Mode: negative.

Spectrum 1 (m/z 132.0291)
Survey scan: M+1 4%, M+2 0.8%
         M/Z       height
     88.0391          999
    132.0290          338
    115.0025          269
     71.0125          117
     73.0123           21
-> Mass differences fit NH3 to 115.0025, CO2 to 88.0391. [M-H]- of C4H7NO4; best candidate, uncertain: Aspartic acid, NC(CC(=O)O)C(=O)O. Likely class: Carboxylic acids and derivatives. Confidence 0.55. Eluted at 547 s. Energy setting: 30.
Possible structures for C4H7NO4 [M-H]- (probability): Aspartic acid, NC(CC(=O)O)C(=O)O, p=55%; other, p=45%

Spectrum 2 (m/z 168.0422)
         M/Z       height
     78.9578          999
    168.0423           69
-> Likely formula C4H12NO4P ([M-H]-, ion C4H11NO4P-). Likely class: Organic phosphoric acids and derivatives. This scan alone may not settle the call. Confidence 0.93. Eluted at 547 s. Energy setting: 30.
Possible structures for C4H12NO4P [M-H]- (probability): Demanyl phosphate, CN(C)CCOP(=O)(O)O, p=42%; 2-(ethylamino)ethyl dihydrogen phosphate, CCNCCOP(=O)(O)O, p=8%; (2-amino-2-methylpropyl) dihydrogen phosphate, CC(C)(N)COP(=O)(O)O, p=3%; other, p=47%

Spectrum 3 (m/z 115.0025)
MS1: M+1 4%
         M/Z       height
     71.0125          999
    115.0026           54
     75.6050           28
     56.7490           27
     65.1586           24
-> Mass differences fit CO2 to 71.0125. Likely formula C4H4O4 ([M-H]-, ion C4H3O4-). This scan alone may not settle the call. Confidence 0.71. Eluted at 548 s. Energy setting: 30.
Possible structures for C4H4O4 [M-H]- (probability): Fumaric acid, O=C(O)C=CC(=O)O, p=33%; 3-hydroxy-4-oxobut-2-enoic acid, O=CC(O)=CC(=O)O, p=3%; other, p=64%

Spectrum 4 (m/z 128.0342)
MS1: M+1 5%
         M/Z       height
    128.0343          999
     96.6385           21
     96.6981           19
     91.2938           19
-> Ion formula probably C5H6NO3-. This scan alone may not settle the call. Eluted at 548 s. Energy setting: 30.

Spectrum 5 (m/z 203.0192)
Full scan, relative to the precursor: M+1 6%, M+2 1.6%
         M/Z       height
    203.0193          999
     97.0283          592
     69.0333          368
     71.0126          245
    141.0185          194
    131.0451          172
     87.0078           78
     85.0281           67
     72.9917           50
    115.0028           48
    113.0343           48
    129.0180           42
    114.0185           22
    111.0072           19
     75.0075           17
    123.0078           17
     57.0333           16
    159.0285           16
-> [M-H]- of C7H8O7; best candidate, uncertain: Daucic acid, O=C(O)C1=CC(O)C(O)C(C(=O)O)O1. Confidence 0.61. Eluted at 548 s. Energy setting: 30.
Possible structures for C7H8O7 [M-H]- (probability): Daucic acid, O=C(O)C1=CC(O)C(O)C(C(=O)O)O1, p=61%; O=C(O)CC(O)C1OC(=O)C(O)=C1O, p=4%; other, p=35%

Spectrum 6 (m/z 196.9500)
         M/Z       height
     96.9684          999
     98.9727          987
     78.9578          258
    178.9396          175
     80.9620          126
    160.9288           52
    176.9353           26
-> Likely inorganic or metal-containing ion. Confidence 0.80. Eluted at 549 s. Energy setting: 30.

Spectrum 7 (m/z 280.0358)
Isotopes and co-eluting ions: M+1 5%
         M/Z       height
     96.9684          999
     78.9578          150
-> Likely inorganic or metal-containing ion. This scan alone may not settle the call. Confidence 0.78. Eluted at 549 s. Energy setting: 30.

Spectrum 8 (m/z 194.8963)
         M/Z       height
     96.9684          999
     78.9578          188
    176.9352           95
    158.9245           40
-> Likely inorganic or metal-containing ion. Confidence 0.80. The spectrum may be mixed. Eluted at 551 s. Energy setting: 30.

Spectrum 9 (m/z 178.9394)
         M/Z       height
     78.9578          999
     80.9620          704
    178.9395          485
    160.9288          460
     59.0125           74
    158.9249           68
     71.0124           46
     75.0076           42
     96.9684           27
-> Likely inorganic or metal-containing ion. Confidence 0.80. Eluted at 551 s. Energy setting: 30.

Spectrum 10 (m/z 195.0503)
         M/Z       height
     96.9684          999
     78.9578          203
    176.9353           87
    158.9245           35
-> Ion formula probably C6H11O7-. Much of the strong signal is not assigned to this ion. The spectrum may be mixed. Eluted at 551 s. Energy setting: 30.

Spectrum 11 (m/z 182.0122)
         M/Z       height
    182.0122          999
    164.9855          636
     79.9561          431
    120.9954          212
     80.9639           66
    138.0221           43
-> Likely inorganic or metal-containing ion. Confidence 0.80. Eluted at 551 s. Energy setting: 30.

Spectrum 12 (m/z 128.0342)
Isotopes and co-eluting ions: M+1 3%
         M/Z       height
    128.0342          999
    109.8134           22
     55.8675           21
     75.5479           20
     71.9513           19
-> Ion formula C5H6NO3-; adduct and structure open. This scan alone may not settle the call. Eluted at 552 s. Energy setting: 30.

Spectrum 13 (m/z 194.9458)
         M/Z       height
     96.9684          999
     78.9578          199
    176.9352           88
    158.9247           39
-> Likely inorganic or metal-containing ion. Confidence 0.80. Eluted at 552 s. Energy setting: 30.

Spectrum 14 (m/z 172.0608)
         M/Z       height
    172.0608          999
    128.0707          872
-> Mass differences fit CO2 to 128.0707. Likely formula C7H11NO4 ([M-H]-, ion C7H10NO4-). This scan alone may not settle the call. Confidence 0.71. Eluted at 552 s. Energy setting: 30.

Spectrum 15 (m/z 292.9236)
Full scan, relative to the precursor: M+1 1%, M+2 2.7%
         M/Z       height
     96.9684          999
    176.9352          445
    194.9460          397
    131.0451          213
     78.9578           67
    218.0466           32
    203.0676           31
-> Likely inorganic or metal-containing ion. Confidence 0.80. Eluted at 552 s. Energy setting: 30.

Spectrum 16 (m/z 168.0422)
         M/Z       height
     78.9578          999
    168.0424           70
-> Likely formula C4H12NO4P ([M-H]-, ion C4H11NO4P-). This scan alone may not settle the call. Confidence 0.86. Eluted at 554 s. Energy setting: 30.
Possible structures for C4H12NO4P [M-H]- (probability): Demanyl phosphate, CN(C)CCOP(=O)(O)O, p=10%; 3-aminobutan-2-yl dihydrogen phosphate, CC(N)C(C)OP(=O)(O)O, p=5%; other, p=85%

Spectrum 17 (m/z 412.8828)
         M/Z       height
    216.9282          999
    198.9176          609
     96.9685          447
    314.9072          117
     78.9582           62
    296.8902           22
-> Likely inorganic or metal-containing ion. Confidence 0.80. Eluted at 554 s. Energy setting: 30.

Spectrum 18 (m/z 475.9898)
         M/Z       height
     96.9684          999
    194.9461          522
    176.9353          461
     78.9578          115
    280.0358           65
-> Likely inorganic or metal-containing ion. Confidence 0.80. Eluted at 555 s. Energy setting: 30.

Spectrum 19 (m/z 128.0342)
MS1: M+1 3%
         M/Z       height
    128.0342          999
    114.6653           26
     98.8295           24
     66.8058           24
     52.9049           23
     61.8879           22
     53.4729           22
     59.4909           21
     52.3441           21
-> Ion formula C5H6NO3-; adduct and structure open. This scan alone may not settle the call. Eluted at 555 s. Energy setting: 30.

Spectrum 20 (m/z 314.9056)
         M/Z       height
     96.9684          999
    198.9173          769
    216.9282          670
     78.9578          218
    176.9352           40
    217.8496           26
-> Likely inorganic or metal-containing ion. Confidence 0.80. Eluted at 557 s. Energy setting: 30.

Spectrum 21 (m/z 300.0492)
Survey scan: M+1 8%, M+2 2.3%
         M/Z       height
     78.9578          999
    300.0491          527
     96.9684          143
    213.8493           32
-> Mass differences fit C8H13NO5 to 96.9684. Likely formula C8H16NO9P ([M-H]-, ion C8H15NO9P-). Confidence 0.88. Eluted at 557 s. Energy setting: 30.
Possible structures for C8H16NO9P [M-H]- (probability): CC(=O)NC1C(O)C(CO)OC(OP(=O)(O)O)C1O, p=27%; CC(=O)NC1C(O)OC(CO)C(O)C1OP(=O)(O)O, p=14%; N-Acetyl-glucosamine 1-phosphate, CC(=O)NC1C(OP(=O)(O)O)OC(CO)C(O)C1O, p=10%; COC1OC(OP(=O)(O)O)C(NC(C)=O)C(O)C1O, p=6%; CC(=O)NCC1OC(OP(=O)(O)O)C(O)C(O)C1O, p=5%; other, p=38%

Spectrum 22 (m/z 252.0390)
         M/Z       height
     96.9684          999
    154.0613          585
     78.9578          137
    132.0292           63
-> Mass differences fit H3PO4 to 154.0613. Ion formula probably C6H11N3O6P-. Likely class: Carboxylic acids and derivatives. Confidence 0.82. Eluted at 558 s. Energy setting: 30.

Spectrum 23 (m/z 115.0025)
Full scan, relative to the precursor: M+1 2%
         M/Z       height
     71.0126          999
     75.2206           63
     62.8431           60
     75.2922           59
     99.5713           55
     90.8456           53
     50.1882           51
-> Mass differences fit CO2 to 71.0126. Likely formula C4H4O4 ([M-H]-, ion C4H3O4-). This scan alone may not settle the call. Confidence 0.84. Eluted at 558 s. Energy setting: 30.

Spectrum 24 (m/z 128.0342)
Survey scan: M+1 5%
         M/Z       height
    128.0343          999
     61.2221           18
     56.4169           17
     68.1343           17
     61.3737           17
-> Ion formula probably C5H6NO3-. This scan alone may not settle the call. Eluted at 559 s. Energy setting: 30.

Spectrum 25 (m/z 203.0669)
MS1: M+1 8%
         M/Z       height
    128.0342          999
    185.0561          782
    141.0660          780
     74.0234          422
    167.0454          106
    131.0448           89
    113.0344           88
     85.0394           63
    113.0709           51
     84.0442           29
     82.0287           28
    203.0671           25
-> Mass differences fit 2 H2O to 167.0454, C2H5NO2 to 128.0342, C5H7NO3 to 74.0234. Ion formula probably C7H11N2O5-. This spectrum alone may not be enough to confirm it. Confidence 0.68. Eluted at 559 s. Energy setting: 30.

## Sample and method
Sample origin: Arabidopsis thaliana
Instrument: Thermo Q Exactive HF hybrid Orbitrap
Material: plant tissue
Method: HILIC amide, negative mode
Project: Arabidopsis Nit1 knockout metabolomics
Accession: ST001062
